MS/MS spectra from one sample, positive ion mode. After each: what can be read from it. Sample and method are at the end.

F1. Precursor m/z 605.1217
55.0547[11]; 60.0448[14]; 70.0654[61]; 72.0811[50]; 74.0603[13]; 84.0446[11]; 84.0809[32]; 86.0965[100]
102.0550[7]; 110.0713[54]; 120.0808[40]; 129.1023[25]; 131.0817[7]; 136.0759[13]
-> Low-mass fragments fit 136.0759 C8H10NO+, 131.0817 C5H11N2O2+, 129.1023 C6H13N2O+, 120.0808 C8H10N+, 110.0713 C5H8N3+, 102.0550 C4H8NO2+, 86.0965 C5H12N+, 84.0809 C5H10N+, 84.0446 C4H6NO+, 74.0603 C3H8NO+, 72.0811 C4H10N+, 70.0654 C4H8N+, 60.0448 C2H6NO+, 55.0547 C4H7+. Observed at 4.4 min.

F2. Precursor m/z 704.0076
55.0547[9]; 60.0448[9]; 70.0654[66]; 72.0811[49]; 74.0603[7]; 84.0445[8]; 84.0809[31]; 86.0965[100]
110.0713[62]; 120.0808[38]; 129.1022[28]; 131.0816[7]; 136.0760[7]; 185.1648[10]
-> Low-mass fragments fit 136.0760 C8H10NO+, 131.0816 C5H11N2O2+, 129.1022 C6H13N2O+, 120.0808 C8H10N+, 110.0713 C5H8N3+, 86.0965 C5H12N+, 84.0809 C5H10N+, 84.0445 C4H6NO+, 74.0603 C3H8NO+, 72.0811 C4H10N+, 70.0654 C4H8N+, 60.0448 C2H6NO+, 55.0547 C4H7+. Observed at 4.4 min.

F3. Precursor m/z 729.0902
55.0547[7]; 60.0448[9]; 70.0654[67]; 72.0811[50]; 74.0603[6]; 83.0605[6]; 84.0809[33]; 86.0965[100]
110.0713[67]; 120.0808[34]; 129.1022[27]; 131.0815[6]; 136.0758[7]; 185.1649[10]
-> Low-mass fragments fit 136.0758 C8H10NO+, 131.0815 C5H11N2O2+, 129.1022 C6H13N2O+, 120.0808 C8H10N+, 110.0713 C5H8N3+, 86.0965 C5H12N+, 84.0809 C5H10N+, 83.0605 C4H7N2+, 74.0603 C3H8NO+, 72.0811 C4H10N+, 70.0654 C4H8N+, 60.0448 C2H6NO+, 55.0547 C4H7+. Observed at 4.4 min.
